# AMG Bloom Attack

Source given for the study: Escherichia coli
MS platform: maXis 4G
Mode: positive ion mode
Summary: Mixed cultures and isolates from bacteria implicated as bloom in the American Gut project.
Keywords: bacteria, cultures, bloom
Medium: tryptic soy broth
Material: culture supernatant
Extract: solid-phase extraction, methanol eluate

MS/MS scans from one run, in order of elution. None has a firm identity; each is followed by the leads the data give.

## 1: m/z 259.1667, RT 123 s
259.1676,100 C12H23N2O4+ precursor | 84.0810,64 C5H10N+ loss of C7H13NO4 | 129.1023,51 C6H13N2O+ loss of C6H10O3 | 130.0894,27 | 116.0713,19 C5H10NO2+ loss of C7H13NO2 | 86.0957,17 C5H12N+ loss of C7H11NO4 | 85.0645,17 C5H9O+ loss of C7H14N2O3 | 147.1125,15 C6H15N2O2+ loss of C6H8O2 | 186.1305,9 | 131.0920,8 | 87.1001,8 | 170.0573,7 | 117.0742,7 | 241.1548,6 C12H21N2O3+ loss of H2O | 85.0829,5 | 147.0798,5 C10H11O+ loss of C2H12N2O3 | 120.0838,5 | 107.0490,5 C7H7O+ loss of C5H16N2O3 | 136.0745,5 C8H10NO+ loss of C4H13NO3 | 148.1164,4 | 187.1277,4 | 188.0721,4
Assignment: Best ion formula, uncertain: C12H23N2O4+. Class: Carboxylic acids and derivatives.

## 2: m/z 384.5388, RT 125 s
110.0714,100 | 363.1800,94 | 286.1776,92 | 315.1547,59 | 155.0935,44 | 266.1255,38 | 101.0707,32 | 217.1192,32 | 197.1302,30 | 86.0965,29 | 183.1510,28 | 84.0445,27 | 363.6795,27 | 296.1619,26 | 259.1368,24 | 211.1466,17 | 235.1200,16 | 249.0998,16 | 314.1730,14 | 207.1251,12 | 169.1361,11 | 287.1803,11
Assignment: By mass alone: 101.0707 C4H9N2O+, 86.0965 C5H12N+. Commonly read as 86.0965 (leucine or isoleucine immonium), though other structures fit.

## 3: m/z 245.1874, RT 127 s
86.0967,100 C5H12N+ loss of C7H13NO3 | 130.0516,12 C5H8NO3+ loss of C7H17N | 245.1881,11 C12H25N2O3+ precursor | 120.0808,8 C8H10N+ loss of C4H15NO3 | 87.1012,8 | 84.0450,6 C4H6NO+ loss of C8H19NO2 | 217.1341,3 | 198.1291,3 | 84.0829,2 | 197.1319,2 | 228.1066,2 | 132.1043,2 | 91.0574,1 | 98.0586,1 | 126.0573,1 | 103.0525,1 | 121.0826,1 | 199.1810,1 | 227.1031,1 | 156.0885,1 | 133.0816,1
Assignment: Likely H-Ile-Leu-OH, CCC(C)C(N)C(=O)NC(CC(C)C)C(=O)O or a close isomer (C12H24N2O3, [M+H]+). Class: Carboxylic acids and derivatives.
Possible structures for C12H24N2O3 [M+H]+ (probability): Leucylleucine, CC(C)CC(N)C(=O)NC(CC(C)C)C(=O)O, p=30%; H-Leu-Ile-OH, CCC(C)C(NC(=O)C(N)CC(C)C)C(=O)O, p=8%; H-Ile-Leu-OH, CCC(C)C(N)C(=O)NC(CC(C)C)C(=O)O, p=6%; Isoleucylisoleucine, CCC(C)C(N)C(=O)NC(C(=O)O)C(C)CC, p=4%; none of these, p=52%

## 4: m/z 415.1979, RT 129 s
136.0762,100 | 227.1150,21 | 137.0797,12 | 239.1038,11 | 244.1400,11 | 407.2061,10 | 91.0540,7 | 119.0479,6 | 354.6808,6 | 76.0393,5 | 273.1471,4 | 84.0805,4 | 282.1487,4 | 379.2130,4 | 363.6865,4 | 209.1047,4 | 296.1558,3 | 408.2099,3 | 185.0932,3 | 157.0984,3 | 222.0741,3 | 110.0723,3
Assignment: Tentative formulas, best first: C21H27N4O5+ (score 0.10, explains 80%).

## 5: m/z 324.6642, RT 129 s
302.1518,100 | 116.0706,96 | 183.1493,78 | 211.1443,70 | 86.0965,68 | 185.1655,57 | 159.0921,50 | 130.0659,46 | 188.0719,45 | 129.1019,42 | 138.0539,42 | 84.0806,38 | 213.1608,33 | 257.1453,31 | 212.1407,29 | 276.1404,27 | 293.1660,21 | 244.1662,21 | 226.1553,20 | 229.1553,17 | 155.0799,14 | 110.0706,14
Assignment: By mass alone: 116.0706 C5H10NO2+, 86.0965 C5H12N+, 84.0806 C5H10N+. Commonly read as 86.0965 (leucine or isoleucine immonium), 84.0806 (lysine or pipecolate immonium), though other structures fit.

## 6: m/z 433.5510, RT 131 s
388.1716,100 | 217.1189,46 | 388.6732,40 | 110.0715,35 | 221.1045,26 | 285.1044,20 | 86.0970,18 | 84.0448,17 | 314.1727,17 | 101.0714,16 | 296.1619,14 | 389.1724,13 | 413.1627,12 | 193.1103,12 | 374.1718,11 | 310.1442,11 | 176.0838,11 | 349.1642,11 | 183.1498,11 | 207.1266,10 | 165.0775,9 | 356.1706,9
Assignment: By mass alone: 101.0714 C4H9N2O+, 86.0970 C5H12N+. Commonly read as 86.0970 (leucine or isoleucine immonium), though other structures fit.

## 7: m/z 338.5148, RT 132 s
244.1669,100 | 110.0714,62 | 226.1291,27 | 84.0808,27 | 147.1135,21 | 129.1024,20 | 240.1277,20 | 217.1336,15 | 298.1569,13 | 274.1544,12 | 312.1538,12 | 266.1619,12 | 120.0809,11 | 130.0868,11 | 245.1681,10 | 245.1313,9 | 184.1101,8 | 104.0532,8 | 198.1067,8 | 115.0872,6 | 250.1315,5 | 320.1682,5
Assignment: By mass alone: 115.0872 C5H11N2O+, 84.0808 C5H10N+. Commonly read as 84.0808 (lysine or pipecolate immonium), though other structures fit.

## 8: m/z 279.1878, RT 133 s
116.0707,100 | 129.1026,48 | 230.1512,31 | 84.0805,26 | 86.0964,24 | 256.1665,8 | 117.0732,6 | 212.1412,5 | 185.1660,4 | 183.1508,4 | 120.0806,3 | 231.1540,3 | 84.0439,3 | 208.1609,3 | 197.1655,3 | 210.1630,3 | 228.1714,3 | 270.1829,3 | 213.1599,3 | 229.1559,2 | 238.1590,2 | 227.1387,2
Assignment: By mass alone: 116.0707 C5H10NO2+, 86.0964 C5H12N+, 84.0805 C5H10N+. Commonly read as 86.0964 (leucine or isoleucine immonium), 84.0805 (lysine or pipecolate immonium), though other structures fit.

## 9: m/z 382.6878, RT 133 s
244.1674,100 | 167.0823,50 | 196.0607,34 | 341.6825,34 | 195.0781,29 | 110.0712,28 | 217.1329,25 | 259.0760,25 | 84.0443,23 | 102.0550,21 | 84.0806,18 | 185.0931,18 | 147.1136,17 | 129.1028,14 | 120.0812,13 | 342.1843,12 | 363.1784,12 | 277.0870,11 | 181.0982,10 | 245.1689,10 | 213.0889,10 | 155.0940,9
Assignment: By mass alone: 102.0550 C4H8NO2+, 84.0806 C5H10N+. Commonly read as 84.0806 (lysine or pipecolate immonium), though other structures fit.

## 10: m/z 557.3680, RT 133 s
442.3050,100 C21H40N5O5+ loss of C5H9NO2 | 557.3686,93 C26H49N6O7+ precursor | 129.1027,86 C6H13N2O+ | 329.2202,41 C15H29N4O4+ | 230.1508,36 C10H20N3O3+ | 84.0806,23 C5H10N+ | 369.2504,20 | 443.3069,18 | 256.1658,15 C12H22N3O3+ | 116.0711,14 C5H10NO2+ | 311.2111,11 C15H27N4O3+ | 86.0957,10 C5H12N+ | 229.1553,9 C11H21N2O3+ | 414.3088,9 | 330.2218,8 | 210.1610,7 C11H20N3O+ | 231.1541,6 | 212.1398,6 C10H18N3O2+ | 130.1057,6 | 217.1189,5 | 294.1808,5 | 341.2552,5
Assignment: [M+H]+ of C26H48N6O7; a weak lead is CCC(C)C(NC(=O)C(NC(=O)C(CCCCN)NC(=O)C(N)C(C)O)C(C)C)C(=O)N1CCCC1C(=O)O or something close to it.
Possible structures for C26H48N6O7 [M+H]+ (probability): CCC(C)C(NC(=O)C(NC(=O)C(CCCCN)NC(=O)C(N)C(C)O)C(C)C)C(=O)N1CCCC1C(=O)O, p=16%; none of these, p=84%

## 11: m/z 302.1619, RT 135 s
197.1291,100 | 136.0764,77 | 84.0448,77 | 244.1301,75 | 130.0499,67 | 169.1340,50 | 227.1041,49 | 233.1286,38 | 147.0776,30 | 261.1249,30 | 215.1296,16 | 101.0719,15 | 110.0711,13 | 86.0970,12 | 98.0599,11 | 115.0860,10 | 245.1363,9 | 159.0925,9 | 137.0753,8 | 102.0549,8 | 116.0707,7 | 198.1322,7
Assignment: By mass alone: 116.0707 C5H10NO2+, 115.0860 C5H11N2O+, 102.0549 C4H8NO2+, 101.0719 C4H9N2O+, 86.0970 C5H12N+. Tentative formulas, best first: C15H20N5O2+ (score 0.41, explains 95%).

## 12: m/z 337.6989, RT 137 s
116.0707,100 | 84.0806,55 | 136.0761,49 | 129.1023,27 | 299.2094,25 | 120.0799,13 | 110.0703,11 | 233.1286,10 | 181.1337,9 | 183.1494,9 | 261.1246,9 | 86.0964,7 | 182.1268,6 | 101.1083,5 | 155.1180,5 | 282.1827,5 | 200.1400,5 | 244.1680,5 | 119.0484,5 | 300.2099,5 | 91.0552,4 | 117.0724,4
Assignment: By mass alone: 116.0707 C5H10NO2+, 101.1083 C5H13N2+, 86.0964 C5H12N+, 84.0806 C5H10N+. Commonly read as 84.0806 (lysine or pipecolate immonium), though other structures fit.

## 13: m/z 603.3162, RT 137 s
603.3172,100 C29H43N6O8+ precursor | 244.1305,69 C10H18N3O4+ | 147.0772,18 C5H11N2O3+ | 136.0760,13 C8H10NO+ | 407.1947,12 | 169.1353,10 C9H17N2O+ | 197.1303,10 C10H17N2O2+ | 233.1287,9 C13H17N2O2+ | 314.1737,8 | 360.1939,7 | 245.1322,7 | 504.2485,6 C24H34N5O7+ loss of C5H9NO | 130.0499,6 C5H8NO3+ | 217.1194,5 | 227.1078,5 | 261.1254,4 | 84.0452,3 C4H6NO+ | 86.0964,3 C5H12N+ | 600.3241,3 | 129.1024,3 C6H13N2O+ | 110.0721,3 | 408.1992,2
Assignment: Likely CC(C)C(N)C(=O)N1CCCC1C(=O)NC(Cc1ccc(O)cc1)C(=O)N1CCCC1C(=O)NC(CCC(N)=O)C(=O)O or a close isomer (C29H42N6O8, [M+H]+). Class: Polypeptides.
Possible structures for C29H42N6O8 [M+H]+ (probability): CC(C)C(N)C(=O)N1CCCC1C(=O)NC(Cc1ccc(O)cc1)C(=O)N1CCCC1C(=O)NC(CCC(N)=O)C(=O)O, p=75%; none of these, p=25%

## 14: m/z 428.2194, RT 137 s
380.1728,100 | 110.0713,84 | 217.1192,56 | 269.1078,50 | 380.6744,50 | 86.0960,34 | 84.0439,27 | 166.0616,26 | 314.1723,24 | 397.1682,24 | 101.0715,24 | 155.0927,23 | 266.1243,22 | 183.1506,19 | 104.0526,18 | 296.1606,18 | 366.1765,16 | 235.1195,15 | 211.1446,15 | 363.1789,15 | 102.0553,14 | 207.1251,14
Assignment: By mass alone: 102.0553 C4H8NO2+, 101.0715 C4H9N2O+, 86.0960 C5H12N+. Commonly read as 86.0960 (leucine or isoleucine immonium), though other structures fit. Tentative formulas, best first: C23H30N3O5+ (score 0.25, explains 86%).

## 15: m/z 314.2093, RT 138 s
272.1368,100 | 201.1245,36 C9H17N2O3+ loss of C6H11NO | 229.1560,32 C11H21N2O3+ loss of C4H7NO | 139.1233,20 C8H15N2+ loss of C7H13NO4 | 200.1509,19 | 104.0533,19 | 188.0945,18 | 195.1141,17 C10H15N2O2+ loss of C5H13NO2 | 183.1247,15 | 112.0867,14 C5H10N3+ | 197.1292,11 C10H17N2O2+ loss of C5H11NO2 | 213.0880,11 C9H13N2O4+ loss of C6H15N | 167.1186,11 C9H15N2O+ loss of C6H13NO3 | 273.1391,10 | 129.1027,10 C6H13N2O+ loss of C9H15NO3 | 155.1180,10 C8H15N2O+ loss of C7H13NO3 | 86.0959,9 C5H12N+ | 255.1104,8 | 84.0443,7 C4H6NO+ | 112.1135,7 C7H14N+ | 314.2083,7 C15H28N3O4+ precursor | 120.0812,6 C8H10N+ loss of C7H18N2O4
Assignment: The ion is C15H28N3O4+. Class: Carboxylic acids and derivatives. A better scan would help confirm this.
